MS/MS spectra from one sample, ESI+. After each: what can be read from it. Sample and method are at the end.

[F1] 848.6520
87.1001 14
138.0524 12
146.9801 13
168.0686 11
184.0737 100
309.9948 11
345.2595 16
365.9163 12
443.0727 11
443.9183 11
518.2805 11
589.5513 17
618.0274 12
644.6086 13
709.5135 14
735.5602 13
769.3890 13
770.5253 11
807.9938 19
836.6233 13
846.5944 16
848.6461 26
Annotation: Best ion formula, uncertain: C48H92NNaO7P+. This ion alone may not settle the call. It comes off at 479 s.

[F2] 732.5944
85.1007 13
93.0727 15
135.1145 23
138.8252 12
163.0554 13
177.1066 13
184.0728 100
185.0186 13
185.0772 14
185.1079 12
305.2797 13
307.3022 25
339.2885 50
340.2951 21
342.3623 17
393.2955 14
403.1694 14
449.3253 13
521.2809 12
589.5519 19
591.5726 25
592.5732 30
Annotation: Mass differences fit C2H8NO4P to 591.5726. By mass alone: 85.1007 C6H13+. It comes off at 489 s.

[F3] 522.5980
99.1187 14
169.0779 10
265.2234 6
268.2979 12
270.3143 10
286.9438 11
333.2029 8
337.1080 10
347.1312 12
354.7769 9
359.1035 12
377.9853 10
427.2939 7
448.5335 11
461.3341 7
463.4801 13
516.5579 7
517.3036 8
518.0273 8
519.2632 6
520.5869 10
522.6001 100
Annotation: Best ion formula, uncertain: C36H76N+. A better scan would help confirm this. It comes off at 514 s.

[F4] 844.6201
125.1342 11
134.0214 12
140.0788 11
184.0720 100
216.9323 13
233.0223 11
276.0775 14 C14H15NO3P+
415.9751 11
441.1083 12
464.0408 11
655.5740 16
726.5038 11
745.5901 13 C46H82O5P+ (loss of C4H5NO2)
774.5424 11 C45H77NO7P+ (loss of C5H10)
782.5630 11 C48H79O6P+•
785.5166 16
785.5577 14
786.6055 11
787.5668 17 C47H80O7P+ (loss of C3H7N)
789.5632 17 C46H80NO7P+•
842.6415 11
844.6116 18 C50H87NO7P+ precursor
Annotation: A weak lead: PC O-42:8, C50H86NO7P, [M+H]+. A better scan would help confirm this. Confidence 0.63. It comes off at 545 s.

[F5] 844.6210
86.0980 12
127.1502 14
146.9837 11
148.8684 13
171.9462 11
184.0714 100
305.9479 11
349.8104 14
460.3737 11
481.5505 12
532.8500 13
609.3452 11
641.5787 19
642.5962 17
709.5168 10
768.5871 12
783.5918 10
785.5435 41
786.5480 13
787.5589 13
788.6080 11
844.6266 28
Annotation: Best ion formula, uncertain: C50H87NO7P+. It comes off at 547 s.

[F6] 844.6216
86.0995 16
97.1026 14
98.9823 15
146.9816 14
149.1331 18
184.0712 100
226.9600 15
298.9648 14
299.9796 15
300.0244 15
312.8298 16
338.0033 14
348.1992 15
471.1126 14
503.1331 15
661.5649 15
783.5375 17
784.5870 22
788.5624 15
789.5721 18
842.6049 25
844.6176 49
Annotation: Best ion formula, uncertain: C48H88NNaO7P+. This ion alone may not settle the call. It comes off at 562 s.

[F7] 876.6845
146.9806 10
184.0720 100
185.0795 9 C9H13O4+
185.1106 10
186.0992 8
305.9793 12
382.0893 9
397.2161 8
473.0557 9
579.5378 9
640.3962 8
762.5374 8
768.5789 9
794.4976 9
808.5742 11
809.5967 9
810.6105 11 C50H85NO5P+ (loss of C2H10O2)
813.6014 10
815.5864 11
844.6465 8
872.6349 10
876.6853 12 C52H95NO7P+ precursor
Annotation: A weak lead: PC O-44:6, C52H94NO7P, [M+H]+. Confidence 0.57. It comes off at 571 s.

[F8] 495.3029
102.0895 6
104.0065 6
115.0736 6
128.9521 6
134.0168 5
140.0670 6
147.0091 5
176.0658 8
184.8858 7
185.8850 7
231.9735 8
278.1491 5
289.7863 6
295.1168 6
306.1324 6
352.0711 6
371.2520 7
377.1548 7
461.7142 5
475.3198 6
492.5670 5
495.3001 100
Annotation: Best ion formula, uncertain: C29H45NaO3P+. This ion alone may not settle the call. It comes off at 581 s.

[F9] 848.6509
96.9244 10
125.0009 8 C2H6O4P+
146.9767 9
176.0607 8
177.0909 15 C11H13O2+
184.0720 100
205.0911 9
226.9509 8
230.1374 8 C11H20NO4+
311.1337 8
344.0236 8
444.9792 8
520.6734 10
650.1630 8
665.6123 8
735.5179 10 C42H74NO7P+•
783.6165 8
785.5793 9 C48H82O6P+ (loss of C2H9NO)
787.5446 13
789.5826 16 C47H82O7P+ (loss of C3H9N)
846.6274 9
848.6501 14 C50H91NO7P+ precursor
Annotation: A weak lead: PC O-42:6, C50H90NO7P, [M+H]+. Confidence 0.57. It comes off at 586 s.

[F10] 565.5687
80.1006 10
124.0891 9
132.9994 8
158.9653 24
163.0022 8
170.9754 9
176.0659 10
219.9912 9
281.2959 36 C18H37N2+
282.2787 81 C18H36NO+
282.3291 15
283.2804 20
299.3058 13 C18H39N2O+
300.3204 13
309.3288 16
310.3104 100 C20H40NO+
310.3662 8
311.3124 14
327.3392 19 C20H43N2O+
328.3394 13
562.5438 8
565.5637 12 C36H73N2O2+ precursor
Annotation: Best ion formula, uncertain: C36H73N2O2+. A better scan would help confirm this. Confidence 0.73. It comes off at 620 s.
Chance of each structure for C36H72N2O2 [M+H]+: N-[2-(hexadecanoylamino)ethyl]octadecanamide, CCCCCCCCCCCCCCCCCC(=O)NCCNC(=O)CCCCCCCCCCCCCCC (22%); N-[4-(hexadecanoylamino)butyl]hexadecanamide, CCCCCCCCCCCCCCCC(=O)NCCCCNC(=O)CCCCCCCCCCCCCCC (14%); something else (64%)

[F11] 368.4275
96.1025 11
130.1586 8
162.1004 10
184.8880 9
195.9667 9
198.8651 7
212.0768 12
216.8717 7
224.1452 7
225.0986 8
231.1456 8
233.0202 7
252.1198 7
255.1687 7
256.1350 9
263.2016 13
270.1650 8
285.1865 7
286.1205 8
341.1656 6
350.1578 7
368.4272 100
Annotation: Best ion formula, uncertain: C25H54N+. A better scan would help confirm this. It comes off at 661 s.

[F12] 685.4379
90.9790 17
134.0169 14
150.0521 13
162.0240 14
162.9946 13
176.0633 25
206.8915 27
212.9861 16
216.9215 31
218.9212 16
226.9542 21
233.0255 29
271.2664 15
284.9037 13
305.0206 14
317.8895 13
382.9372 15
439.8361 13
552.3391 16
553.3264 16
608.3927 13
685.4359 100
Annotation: Best ion formula, uncertain: C42H63NaO4P+. This ion alone may not settle the call. Some main peaks are unassigned, so the spectrum may be mixed. It comes off at 750 s.

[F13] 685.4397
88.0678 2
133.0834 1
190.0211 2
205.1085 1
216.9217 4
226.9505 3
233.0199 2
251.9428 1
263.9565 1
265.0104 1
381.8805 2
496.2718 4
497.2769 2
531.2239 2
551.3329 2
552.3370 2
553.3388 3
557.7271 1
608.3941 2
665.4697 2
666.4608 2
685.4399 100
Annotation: Best ion formula, uncertain: C42H63NaO4P+. This ion alone may not settle the call. It comes off at 754 s.

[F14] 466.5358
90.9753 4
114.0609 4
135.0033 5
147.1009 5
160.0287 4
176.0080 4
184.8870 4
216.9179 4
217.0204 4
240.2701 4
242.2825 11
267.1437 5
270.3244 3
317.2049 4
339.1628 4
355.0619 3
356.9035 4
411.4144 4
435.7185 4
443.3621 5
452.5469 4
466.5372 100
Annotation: Best ion formula, uncertain: C32H68N+. It comes off at 761 s.

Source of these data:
Organism or sample type: Homo sapiens
Acquired on: maXis
Preparation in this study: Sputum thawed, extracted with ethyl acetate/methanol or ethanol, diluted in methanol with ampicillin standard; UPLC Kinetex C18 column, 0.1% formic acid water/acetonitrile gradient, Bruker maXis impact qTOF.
Sample metadata: method: C18 reversed-phase, positive ESI, maXis qTOF; material: mouth rinse
Study: Cross Sectional CF Sputum Samples
